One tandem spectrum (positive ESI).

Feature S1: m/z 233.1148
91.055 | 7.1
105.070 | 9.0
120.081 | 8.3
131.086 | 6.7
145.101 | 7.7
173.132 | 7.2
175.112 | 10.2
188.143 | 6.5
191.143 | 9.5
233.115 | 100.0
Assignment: Small ions: 105.070 C8H9+, 91.055 C7H7+. It comes off at 567 s.

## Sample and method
MS platform: Q Exactive
Study design: Streptomyces scabiei 87.22 was grown on three media (modified MYM, YMS and OBA) and extracted with ethyl acetate. Medium-only controls were run alongside cultures to separate strain metabolites from medium background.
Extract: ethyl acetate
Medium: OBA agar
Run type: medium control
Dataset: Streptomyces scabiei 87.22 MYMm/YMSm/OBA positive and negative ionization mode
Repository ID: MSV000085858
